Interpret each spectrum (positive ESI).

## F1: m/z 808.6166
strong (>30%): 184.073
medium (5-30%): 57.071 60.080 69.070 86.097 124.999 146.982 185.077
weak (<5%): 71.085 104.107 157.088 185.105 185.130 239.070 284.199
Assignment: Best ion formula, uncertain: C47H87NO7P+. RT = 10.3 min.
Peak formulas, by exact mass: m/z 124.999 C2H6O4P+; m/z 86.097 C5H12N+; m/z 71.085 C5H11+; m/z 69.070 C5H9+; m/z 60.080 C3H10N+

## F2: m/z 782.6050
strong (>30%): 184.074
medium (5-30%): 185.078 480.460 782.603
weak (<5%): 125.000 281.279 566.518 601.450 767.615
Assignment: Best ion formula, uncertain: C45H85NO7P+. A better scan would help confirm this. RT = 10.3 min.
Peak formulas, by exact mass: m/z 782.603 C45H85NO7P+ precursor; m/z 125.000 C2H6O4P+

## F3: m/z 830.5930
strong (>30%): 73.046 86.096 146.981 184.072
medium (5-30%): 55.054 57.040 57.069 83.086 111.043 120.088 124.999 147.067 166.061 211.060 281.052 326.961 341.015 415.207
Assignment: Best ion formula, uncertain: C45H85NO10P+. RT = 10.3 min.
Peak formulas, by exact mass: m/z 211.060 C10H11O5+; m/z 146.981 C3HNO6+•; m/z 124.999 C2H6O4P+; m/z 86.096 C5H12N+; m/z 83.086 C6H11+; m/z 57.069 C4H9+; m/z 55.054 C4H7+

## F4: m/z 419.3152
strong (>30%): 71.085 149.023
medium (5-30%): 57.070 67.053 85.101 150.026
weak (<5%): 136.107
Assignment: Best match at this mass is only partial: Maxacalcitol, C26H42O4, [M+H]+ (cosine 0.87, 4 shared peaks). Candidate ion formulas, none certain: C26H43O4+ 0.77. The first would be C26H42O4 as [M+H]+. Under C26H43O4+: fragments: 149.023 C8H5O3+, 85.101 C6H13+, 71.085 C5H11+, 57.070 C4H9+. RT = 10.3 min

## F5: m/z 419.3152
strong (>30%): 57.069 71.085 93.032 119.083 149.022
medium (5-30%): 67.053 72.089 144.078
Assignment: Composition C26H43O4+; not identified further. Class: Benzene and substituted derivatives. A better scan would help confirm this. RT = 10.3 min.
Peak formulas, by exact mass: m/z 93.032 C6H5O+; m/z 71.085 C5H11+; m/z 57.069 C4H9+

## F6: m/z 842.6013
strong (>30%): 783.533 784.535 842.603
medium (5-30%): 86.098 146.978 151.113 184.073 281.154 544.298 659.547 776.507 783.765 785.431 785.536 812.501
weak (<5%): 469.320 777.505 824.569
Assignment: Best ion formula, uncertain: C48H86NNaO7P+. RT = 10.3 min.
Peak formulas, by exact mass: m/z 842.603 C48H86NNaO7P+ precursor; m/z 784.535 C45H78NaO7P+•; m/z 783.533 C45H77NaO7P+ (loss of C3H9N); m/z 281.154 C19H21O2+

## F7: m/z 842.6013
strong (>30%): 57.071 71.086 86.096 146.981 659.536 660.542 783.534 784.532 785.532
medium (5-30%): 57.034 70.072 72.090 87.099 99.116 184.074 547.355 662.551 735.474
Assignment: Best ion formula, uncertain: C48H86NNaO7P+. RT = 10.3 min.
Peak formulas, by exact mass: m/z 785.532 C44H77NNaO7P+•; m/z 660.542 C39H76NNaO3P+ (loss of C9H10O4); m/z 146.981 C2H5NaO4P+; m/z 99.116 C7H15+; m/z 86.096 C5H12N+; m/z 71.086 C5H11+; m/z 57.034 C3H5O+

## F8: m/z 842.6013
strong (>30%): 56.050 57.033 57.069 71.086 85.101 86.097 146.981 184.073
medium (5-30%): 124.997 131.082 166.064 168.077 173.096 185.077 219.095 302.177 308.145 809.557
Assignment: Likely formula C48H86NO7P ([M+Na]+, ion C48H86NNaO7P+). Class: Glycerophospholipids. A better scan would help confirm this. RT = 10.3 min.
Peak formulas, by exact mass: m/z 173.096 C12H13O+; m/z 168.077 C9H12O3+•; m/z 146.981 C2H5NaO4P+; m/z 86.097 C5H12N+; m/z 85.101 C6H13+; m/z 71.086 C5H11+; m/z 57.069 C4H9+; m/z 57.033 C3H5O+; m/z 56.050 C3H6N+

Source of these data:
Organism: Tunicata
Instrument: 6545 Q-TOF LC/MS
Preparation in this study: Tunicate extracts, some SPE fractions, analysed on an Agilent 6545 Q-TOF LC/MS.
Material: tunicate
Method: Agilent 6545 Q-TOF LC/MS
Data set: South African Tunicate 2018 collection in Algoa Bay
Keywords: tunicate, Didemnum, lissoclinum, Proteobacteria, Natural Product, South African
